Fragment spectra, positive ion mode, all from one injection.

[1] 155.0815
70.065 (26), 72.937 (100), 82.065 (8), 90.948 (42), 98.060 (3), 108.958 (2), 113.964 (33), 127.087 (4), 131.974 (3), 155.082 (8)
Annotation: Ion formula probably C7H11N2O2+. Some main peaks are unassigned, so the spectrum may be mixed. Retention 8.6 min.

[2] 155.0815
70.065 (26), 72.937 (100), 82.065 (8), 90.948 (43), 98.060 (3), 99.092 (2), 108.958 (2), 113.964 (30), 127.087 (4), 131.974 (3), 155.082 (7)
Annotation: Ion formula probably C7H11N2O2+. Some main peaks are unassigned, so the spectrum may be mixed. Retention 8.7 min.

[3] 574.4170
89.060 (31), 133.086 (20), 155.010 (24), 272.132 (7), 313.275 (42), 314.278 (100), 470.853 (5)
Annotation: Composition C27H60NO11+; not identified further. A better scan would help confirm this. Some main peaks are unassigned, so the spectrum may be mixed. Retention 8.7 min.

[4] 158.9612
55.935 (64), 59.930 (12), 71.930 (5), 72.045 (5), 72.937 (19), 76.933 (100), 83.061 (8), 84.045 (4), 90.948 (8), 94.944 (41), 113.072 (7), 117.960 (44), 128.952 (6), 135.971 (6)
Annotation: Reads as inorganic or metal-containing ion. Retention 8.8 min.

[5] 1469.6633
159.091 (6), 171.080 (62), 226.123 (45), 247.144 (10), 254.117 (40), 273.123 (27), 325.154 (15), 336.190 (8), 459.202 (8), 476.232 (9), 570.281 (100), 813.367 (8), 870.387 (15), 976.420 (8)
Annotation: Ion formula probably C74H93N12O20+. Retention 8.8 min.
Chance of each structure for C74H92N12O20 [M+H]+: 19% Skyllamycin B, CC=Cc1ccccc1C=CC(=O)NC1C(=O)NC(C)C(=O)NC(CC(=O)O)C(=O)NCC(=O)NC(C(O)c2ccccc2)C(=O)N2CCCC2C(=O)NC(C(O)c2ccc(OC)cc2)C(=O)NC(Cc2c[nH]c3ccccc23)C(=O)NC(O)C(=O)NC(CC(C)C)C(=O)NC(C(O)C(C)C)C(=O)OC1C | 81% other
Fragment ions: 159.091 C10H11N2+ | 171.080 C12H11O+ | 226.123 C15H16NO+ | 247.144 C14H19N2O2+ | 254.117 C16H16NO2+ | 273.123 C15H17N2O3+ | 325.154 C19H21N2O3+

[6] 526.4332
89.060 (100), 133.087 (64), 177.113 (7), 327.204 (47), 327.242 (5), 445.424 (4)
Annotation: C27H60NO8+; most likely C27H56O8 as [M+NH4]+. No structure assigned. A better scan would help confirm this. Retention 8.9 min.
Chance of each structure for C27H56O8 [M+NH4]+: 15% CCCCCCCCCCCCCOCCOCCOCCOCCOCCOCCOCCO | 5% CCCCCCCCCCCC(C)OCCOCCOCCOCCOCCOCCOCCO (in silico) | 80% other

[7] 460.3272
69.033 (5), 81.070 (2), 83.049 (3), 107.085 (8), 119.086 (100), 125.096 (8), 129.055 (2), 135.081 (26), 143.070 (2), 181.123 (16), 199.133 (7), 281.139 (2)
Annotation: C24H46NO7+; most likely C24H42O7 as [M+NH4]+. No structure assigned. Likely class: Carboxylic acids and derivatives. A better scan would help confirm this. Retention 8.9 min.
Chance of each structure for C24H42O7 [M+NH4]+: 34% ethyl homononactyl homononactate, CCOC(=O)C(C)C1CCC(CC(CC)OC(=O)C(C)C2CCC(CC(O)CC)O2)O1 | 66% other
Fragment ions: 69.033 C4H5O+ | 107.085 C8H11+ | 119.086 C9H11+ | 125.096 C8H13O+ | 135.081 C9H11O+ | 181.123 C11H17O2+ | 199.133 C11H19O3+

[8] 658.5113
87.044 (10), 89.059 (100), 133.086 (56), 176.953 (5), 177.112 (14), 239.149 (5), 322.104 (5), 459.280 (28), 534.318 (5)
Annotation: C33H72NO11+; most likely C33H68O11 as [M+NH4]+. No structure assigned. Retention 8.9 min.
Chance of each structure for C33H68O11 [M+NH4]+: 23% C13-Alcohol-10-ethoxylate, CCCCCCCCCCCCCOCCOCCOCCOCCOCCOCCOCCOCCOCCOCCO | 20% CCCCCCCCCCCC(C)OCCOCCOCCOCCOCCOCCOCCOCCOCCOCCO | 5% CC(C)CCCCCCCCCCOCCOCCOCCOCCOCCOCCOCCOCCOCCOCCO | 52% other
Fragment ions: 87.044 C4H7O2+ | 89.059 C4H9O2+ | 133.086 C6H13O3+ | 177.112 C8H17O4+ | 239.149 C10H23O6+ | 459.280 C20H43O11+

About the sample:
Source: Amycolatopsis japonicum
MS platform: Orbitrap ID-X
Preparation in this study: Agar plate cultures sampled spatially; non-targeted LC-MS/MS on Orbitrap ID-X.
Setting: agar plate
Data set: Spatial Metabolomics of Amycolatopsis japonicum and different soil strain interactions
